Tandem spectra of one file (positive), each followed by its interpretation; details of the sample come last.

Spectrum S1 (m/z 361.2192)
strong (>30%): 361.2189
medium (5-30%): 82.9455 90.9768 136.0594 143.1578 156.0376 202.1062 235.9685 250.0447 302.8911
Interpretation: Best ion formula, uncertain: C16H34NaO7+. This ion alone may not settle the call. Eluted at 14.4 min.

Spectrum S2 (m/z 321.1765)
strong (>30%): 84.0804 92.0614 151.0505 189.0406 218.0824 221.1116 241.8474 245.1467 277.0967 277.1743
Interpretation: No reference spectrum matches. No formula scored well. Eluted at 14.5 min.

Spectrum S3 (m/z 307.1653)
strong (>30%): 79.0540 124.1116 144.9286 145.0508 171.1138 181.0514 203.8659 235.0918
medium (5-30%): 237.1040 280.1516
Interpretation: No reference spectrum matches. No formula scored well. Eluted at 14.6 min.

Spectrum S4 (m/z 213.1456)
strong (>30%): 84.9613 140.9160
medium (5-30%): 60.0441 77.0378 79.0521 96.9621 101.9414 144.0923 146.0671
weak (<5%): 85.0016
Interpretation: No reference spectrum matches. No formula scored well. Eluted at 14.6 min.

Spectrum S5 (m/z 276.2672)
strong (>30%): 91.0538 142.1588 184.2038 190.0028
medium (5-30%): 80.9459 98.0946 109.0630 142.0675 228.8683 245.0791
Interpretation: Best ion formula, uncertain: C19H34N+. Much of the strong signal is not assigned to this ion. Eluted at 14.8 min.

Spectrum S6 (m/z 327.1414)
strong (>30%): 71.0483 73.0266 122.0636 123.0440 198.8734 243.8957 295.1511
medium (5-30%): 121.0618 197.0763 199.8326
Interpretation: Best ion formula, uncertain: C14H24NaO7+. The call may need more than this one scan. Eluted at 14.9 min.

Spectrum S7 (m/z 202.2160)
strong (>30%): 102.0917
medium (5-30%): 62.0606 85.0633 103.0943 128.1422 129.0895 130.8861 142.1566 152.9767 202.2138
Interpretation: Composition C12H28NO+; not identified further. Eluted at 15.0 min.

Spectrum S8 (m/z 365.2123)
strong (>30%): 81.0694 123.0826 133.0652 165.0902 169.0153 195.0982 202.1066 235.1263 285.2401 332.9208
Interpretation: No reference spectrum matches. No formula scored well. Eluted at 15.0 min.

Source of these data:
Organism: Homo sapiens
MS platform: 6540 Q-TOF LC/MS
Treatment: IL-12/IL-18 cytokines
Time: 16 h
Material: MAIT cells (CD161+ TCR Va7.2+), intracellular extract
Project: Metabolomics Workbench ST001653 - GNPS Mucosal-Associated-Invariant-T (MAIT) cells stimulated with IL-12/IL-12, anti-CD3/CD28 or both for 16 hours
